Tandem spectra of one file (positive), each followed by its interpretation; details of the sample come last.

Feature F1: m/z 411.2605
strong (>30%): 213.123 [C10H17N2O3+]
medium (5-30%): 266.102 [C13H16NO5+] 214.126 203.103 [C8H15N2O4+] 199.107 [C9H15N2O3+] 171.148 [C9H19N2O+] 171.113 [C8H15N2O2+] 169.097 [C8H13N2O2+] 153.103 [C8H13N2O+] 141.103 [C7H13N2O+] 116.071 [C5H10NO2+] 70.066
weak (<5%): 267.111 247.111 229.156 [C11H21N2O3+] 201.115 199.146 197.128 [C10H17N2O2+] 173.127 169.135 146.060 136.073 130.049 127.086 117.073 86.097 84.081 72.081 [C4H10N+]
[M+H]+ of C20H34N4O5; a weak lead is CC(C)C(N)C(=O)NC(C(=O)N1CCCC1C(=O)N1CCCC1C(=O)O)C(C)C or something close to it. Class: Polypeptides. Estimated probability 0.57. Retention 2.3 min.
Possible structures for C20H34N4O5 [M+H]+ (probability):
- CC(C)C(N)C(=O)NC(C(=O)N1CCCC1C(=O)N1CCCC1C(=O)O)C(C)C (0.57)
- something else (0.43)

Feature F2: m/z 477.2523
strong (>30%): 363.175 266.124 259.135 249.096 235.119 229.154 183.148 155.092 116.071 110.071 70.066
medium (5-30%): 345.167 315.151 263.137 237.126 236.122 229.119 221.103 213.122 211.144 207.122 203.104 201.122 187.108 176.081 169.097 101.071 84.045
Fragments with one fitting formula: 169.097 C8H13N2O2+, 116.071 C5H10NO2+, 110.071 C5H8N3+, 101.071 C4H9N2O+. Retention 2.3 min.

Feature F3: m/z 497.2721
strong (>30%): 230.113 [C9H16N3O4+] 155.081 [C7H11N2O2+]
medium (5-30%): 231.116 213.087 [C9H13N2O4+] 133.061 [C4H9N2O3+] 127.086 [C6H11N2O+] 70.066
weak (<5%): 268.166 250.154 240.169 156.084
[M+H]+ of C22H36N6O7; a weak lead is CCC(C)C(NC(=O)C1CCCN1C(=O)CN)C(=O)N1CCCC1C(=O)NC(CC(N)=O)C(=O)O or something close to it. Estimated probability 0.52. Retention 2.4 min.
Possible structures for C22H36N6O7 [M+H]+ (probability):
- CCC(C)C(NC(=O)C1CCCN1C(=O)CN)C(=O)N1CCCC1C(=O)NC(CC(N)=O)C(=O)O (0.30)
- CC(C)CC(NC(=O)C1CCCN1C(=O)CN)C(=O)N1CCCC1C(=O)NC(CC(N)=O)C(=O)O (in silico) (0.10)
- something else (0.60)

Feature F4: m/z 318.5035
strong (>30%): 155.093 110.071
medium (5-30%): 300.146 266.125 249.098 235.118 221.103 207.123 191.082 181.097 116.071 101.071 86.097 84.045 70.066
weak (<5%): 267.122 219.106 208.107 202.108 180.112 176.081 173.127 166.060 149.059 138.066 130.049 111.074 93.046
Fragments with one fitting formula: 116.071 C5H10NO2+, 110.071 C5H8N3+, 101.071 C4H9N2O+, 86.097 C5H12N+. Retention 2.4 min.

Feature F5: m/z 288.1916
strong (>30%): 129.102 [C6H13N2O+] 86.097 [C5H12N+]
medium (5-30%): 175.107 [C7H15N2O3+] 171.112 [C8H15N2O2+] 143.118 [C7H15N2O+] 118.086 [C5H12NO2+] 116.071 [C5H10NO2+] 87.100 72.082
weak (<5%): 157.097 70.066 69.071
[M+H]+ of C13H25N3O4; a weak lead is Ile-Gly-Val, CCC(C)C(N)C(=O)NCC(=O)NC(C(=O)O)C(C)C or something close to it. Class: Polypeptides. Estimated probability 0.56. Retention 2.4 min.
Possible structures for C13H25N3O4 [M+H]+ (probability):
- Ile-Gly-Val, CCC(C)C(N)C(=O)NCC(=O)NC(C(=O)O)C(C)C (0.56)
- Leu-Gly-Val, CC(C)CC(N)C(=O)NCC(=O)NC(C(=O)O)C(C)C (0.06)
- something else (0.38)

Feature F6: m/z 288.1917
strong (>30%): 86.097 [C5H12N+]
medium (5-30%): 175.107 [C7H15N2O3+] 143.118 [C7H15N2O+] 129.102 [C6H13N2O+] 118.086 [C5H12NO2+] 72.082 [C4H10N+] 69.071
weak (<5%): 171.113 [C8H15N2O2+] 157.097 116.071 87.100
[M+H]+ of C13H25N3O4; a weak lead is Ile-Gly-Val, CCC(C)C(N)C(=O)NCC(=O)NC(C(=O)O)C(C)C or something close to it. Class: Polypeptides. Estimated probability 0.57. Retention 2.4 min.
Possible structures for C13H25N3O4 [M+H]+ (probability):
- Ile-Gly-Val, CCC(C)C(N)C(=O)NCC(=O)NC(C(=O)O)C(C)C (0.57)
- Leu-Gly-Val, CC(C)CC(N)C(=O)NCC(=O)NC(C(=O)O)C(C)C (0.06)
- something else (0.37)

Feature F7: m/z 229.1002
strong (>30%): 181.097 [C9H13N2O2+] 125.071 [C6H9N2O+]
medium (5-30%): 182.100 158.096 153.102 [C8H13N2O+]
weak (<5%): 168.079 143.073 98.060 84.046 70.066
[M+H]+ of C10H16N2O2S; a weak lead is cyclo(methionylpropyl), CSCCC1NC(=O)C2CCCN2C1=O or something close to it. Estimated probability 0.60. Retention 2.5 min.
Possible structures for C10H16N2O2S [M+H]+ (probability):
- cyclo(methionylpropyl), CSCCC1NC(=O)C2CCCN2C1=O (0.60)
- something else (0.40)

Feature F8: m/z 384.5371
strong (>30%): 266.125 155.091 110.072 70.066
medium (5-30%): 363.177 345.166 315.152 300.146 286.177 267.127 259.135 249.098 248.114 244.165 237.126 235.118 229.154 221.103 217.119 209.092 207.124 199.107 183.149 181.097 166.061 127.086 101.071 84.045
Fragments with one fitting formula: 127.086 C6H11N2O+, 110.072 C5H8N3+, 101.071 C4H9N2O+. Retention 2.5 min.

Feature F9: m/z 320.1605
strong (>30%): 263.138 [C14H19N2O3+] 127.087 [C6H11N2O+] 70.066 [C4H8N+]
medium (5-30%): 166.087 [C9H12NO2+] 155.082 [C7H11N2O2+] 128.090 120.081 [C8H10N+] 110.071 [C5H8N3+]
weak (<5%): 303.134 [C16H19N2O4+] 264.143 188.072 154.073 128.070 116.072 71.069
Likely Gly-Pro-Phe, NCC(=O)N1CCCC1C(=O)NC(Cc1ccccc1)C(=O)O or a close isomer (C16H21N3O4, [M+H]+). Estimated probability 0.77. Retention 2.5 min.
Possible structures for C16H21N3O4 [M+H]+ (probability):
- Gly-Pro-Phe, NCC(=O)N1CCCC1C(=O)NC(Cc1ccccc1)C(=O)O (0.77)
- something else (0.23)

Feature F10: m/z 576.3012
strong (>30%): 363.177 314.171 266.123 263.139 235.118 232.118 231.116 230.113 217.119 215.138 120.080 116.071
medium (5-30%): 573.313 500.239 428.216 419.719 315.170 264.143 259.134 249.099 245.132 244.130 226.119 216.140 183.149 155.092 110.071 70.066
Fragments with one fitting formula: 155.092 C6H11N4O+, 120.080 C8H10N+, 116.071 C5H10NO2+, 110.071 C5H8N3+. Retention 2.5 min.

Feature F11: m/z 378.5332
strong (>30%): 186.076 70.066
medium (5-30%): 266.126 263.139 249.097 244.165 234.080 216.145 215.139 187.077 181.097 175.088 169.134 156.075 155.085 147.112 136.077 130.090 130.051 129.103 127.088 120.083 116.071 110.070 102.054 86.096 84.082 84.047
Fragments with one fitting formula: 169.134 C9H17N2O+, 155.085 C12H11+, 129.103 C6H13N2O+, 116.071 C5H10NO2+. Retention 2.6 min.

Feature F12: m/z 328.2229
strong (>30%): 229.154 [C11H21N2O3+] 215.139 [C10H19N2O3+] 70.066 [C4H8N+]
medium (5-30%): 230.157 183.148 [C10H19N2O+] 169.133 [C9H17N2O+] 86.097 [C5H12N+] 72.081 [C4H10N+]
weak (<5%): 216.141 197.127 149.060 126.054 116.070 [C5H10NO2+] 98.060 71.070
[M+H]+ of C16H29N3O4; a weak lead is Diprotin B, CC(C)CC(NC(=O)C1CCCN1C(=O)C(N)C(C)C)C(=O)O or something close to it. Estimated probability 0.52. Retention 2.6 min.
Possible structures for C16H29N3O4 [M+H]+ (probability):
- Diprotin B, CC(C)CC(NC(=O)C1CCCN1C(=O)C(N)C(C)C)C(=O)O (0.30)
- CCC(C)C(NC(=O)C1CCCN1C(=O)C(N)C(C)C)C(=O)O (0.11)
- something else (0.59)

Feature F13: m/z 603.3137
strong (>30%): 244.129 [C10H18N3O4+]
medium (5-30%): 603.313 [precursor] 504.245 [C24H34N5O7+] 407.192 [C19H27N4O6+] 261.123 [C14H17N2O3+] 245.132 233.128 [C13H17N2O2+] 227.102 [C10H15N2O4+] 197.128 [C10H17N2O2+] 169.133 [C9H17N2O+] 147.076 [C5H11N2O3+] 136.075 [C8H10NO+]
weak (<5%): 457.244 408.195 360.191 [C19H26N3O4+] 342.181 341.181 263.138 246.133 198.131 130.049 116.071 70.066
Likely CC(C)C(N)C(=O)N1CCCC1C(=O)NC(Cc1ccc(O)cc1)C(=O)N1CCCC1C(=O)NC(CCC(N)=O)C(=O)O or a close isomer (C29H42N6O8, [M+H]+). Class: Polypeptides. Estimated probability 0.78. Retention 2.6 min.
Possible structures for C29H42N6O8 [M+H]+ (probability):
- CC(C)C(N)C(=O)N1CCCC1C(=O)NC(Cc1ccc(O)cc1)C(=O)N1CCCC1C(=O)NC(CCC(N)=O)C(=O)O (0.78)
- something else (0.22)

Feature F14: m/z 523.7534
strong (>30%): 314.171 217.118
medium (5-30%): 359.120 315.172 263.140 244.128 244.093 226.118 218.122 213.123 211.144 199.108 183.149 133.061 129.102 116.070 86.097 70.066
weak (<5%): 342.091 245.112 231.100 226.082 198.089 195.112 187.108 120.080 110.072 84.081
Fragments with one fitting formula: 129.102 C6H13N2O+, 116.070 C5H10NO2+. Retention 2.7 min.

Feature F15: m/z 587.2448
strong (>30%): 389.170 [C20H25N2O6+] 341.149
medium (5-30%): 569.233 [C26H37N2O12+] 552.226 551.222 [C26H35N2O11+] 426.176 [C20H28NO9+] 407.180 [C20H27N2O7+] 390.174 371.160 353.149 342.152 264.124 [C14H18NO4+] 263.138 [C14H19N2O3+] 247.121 [C14H17NO3+•] 244.097 [C14H14NO3+] 230.116 198.091 [C13H12NO+] 120.080 [C8H10N+] 116.071 [C5H10NO2+]
weak (<5%): 570.235 408.185 343.156 248.126 246.112 [C14H16NO3+] 244.129 229.109 228.101 [C14H14NO2+] 187.108 [C8H15N2O3+]
Best ion formula, uncertain: C26H39N2O13+. Estimated probability 0.61. Retention 2.7 min.

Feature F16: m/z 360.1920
strong (>30%): 263.139 [C14H19N2O3+] 217.133 [C13H17N2O+] 120.081 [C8H10N+] 116.071 [C5H10NO2+] 70.066 [C4H8N+]
medium (5-30%): 245.128 [C14H17N2O2+] 218.137 213.123 [C10H17N2O3+] 127.086 [C6H11N2O+] 121.083
weak (<5%): 360.193 [precursor] 302.152 264.140 219.146 188.070 163.074 155.081 148.076 146.059 117.073 105.033 103.054 98.061 86.097 71.069
[M+H]+ of C19H25N3O4; a weak lead is Pro-Phe-Pro, O=C(NC(Cc1ccccc1)C(=O)N1CCCC1C(=O)O)C1CCCN1 or something close to it. Class: Polypeptides. Estimated probability 0.56. Retention 2.7 min.
Possible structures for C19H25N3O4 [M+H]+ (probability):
- Pro-Phe-Pro, O=C(NC(Cc1ccccc1)C(=O)N1CCCC1C(=O)O)C1CCCN1 (0.56)
- Phe-Pro-Pro, NC(Cc1ccccc1)C(=O)N1CCCC1C(=O)N1CCCC1C(=O)O (0.08)
- something else (0.36)

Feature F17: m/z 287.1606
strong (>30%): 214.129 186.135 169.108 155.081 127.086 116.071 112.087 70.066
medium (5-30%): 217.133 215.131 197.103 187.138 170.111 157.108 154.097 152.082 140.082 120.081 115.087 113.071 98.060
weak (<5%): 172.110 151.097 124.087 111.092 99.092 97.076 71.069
Fragments with one fitting formula: 169.108 C7H13N4O+, 157.108 C6H13N4O+, 155.081 C7H11N2O2+, 154.097 C7H12N3O+, 152.082 C7H10N3O+, 140.082 C6H10N3O+, 127.086 C6H11N2O+, 120.081 C8H10N+, 116.071 C5H10NO2+, 115.087 C5H11N2O+, 113.071 C5H9N2O+, 112.087 C5H10N3+, 98.060 C5H8NO+. Retention 2.8 min.

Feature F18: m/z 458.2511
strong (>30%): 431.260 430.256 [C21H32N7O3+] 229.154 [C11H21N2O3+]
medium (5-30%): 458.249 [precursor] 414.234 413.229 [C21H29N6O3+] 311.182 [C13H23N6O3+] 230.159 229.117 [C10H17N2O4+] 227.101 217.131 215.138 214.132 213.122 [C10H17N2O3+] 209.092 [C10H13N2O3+] 201.123 [C9H17N2O3+] 197.103 [C8H13N4O2+] 183.113 [C9H15N2O2+] 181.097 [C9H13N2O2+] 169.108 [C7H13N4O+] 157.108 [C6H13N4O+] 155.081 120.080 [C8H10N+] 116.071 [C5H10NO2+] 112.087 [C5H10N3+] 102.055 [C4H8NO2+] 84.044 [C4H6NO+] 70.066
Best ion formula, uncertain: C22H32N7O4+. Estimated probability 0.69. Retention 2.8 min.
Possible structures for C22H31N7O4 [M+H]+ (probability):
- N=C(N)NCCCC1NC(=O)CNC(=O)C2CCCN2C(=O)C(Cc2ccccc2)NC1=O (in silico) (0.08)
- N=C(N)NCCCC1NC(=O)C2CCCN2C(=O)C(Cc2ccccc2)NC(=O)CNC1=O (in silico) (0.04)
- something else (0.88)

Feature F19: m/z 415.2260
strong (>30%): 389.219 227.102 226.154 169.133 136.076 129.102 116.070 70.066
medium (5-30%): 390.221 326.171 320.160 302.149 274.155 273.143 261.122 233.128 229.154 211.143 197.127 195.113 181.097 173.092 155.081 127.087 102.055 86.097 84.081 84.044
Fragments with one fitting formula: 173.092 C7H13N2O3+, 169.133 C9H17N2O+, 155.081 C7H11N2O2+, 136.076 C8H10NO+, 129.102 C6H13N2O+, 116.070 C5H10NO2+, 102.055 C4H8NO2+, 86.097 C5H12N+, 84.081 C5H10N+, 84.044 C4H6NO+. Retention 2.8 min.

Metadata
Sample origin: Homo sapiens
Mass spectrometer: maXis
Study design: Preterm infants born to mothers with or without a history of asthma were followed in the NICU. Stool (FS) and breast milk feed (BMS) samples were profiled by untargeted LC-MS/MS to compare metabolomes between maternal asthma and control groups over the first weeks of life.
Preparation in this study: Stool swabs extracted in 1:9 water:ethanol overnight at -20 C; milk extracted with methanol (1:4), resuspended in 1:1 methanol:water. C18 UHPLC, Bruker maXis HD qToF, positive mode MS/MS.
Sample metadata: clinical group: preterm infant; material: milk feed; method: C18 RP-UHPLC, positive mode, Bruker maXis
Title: CMI - IPH - The Association Between Milk Feedings in the Preterm Population
Accession: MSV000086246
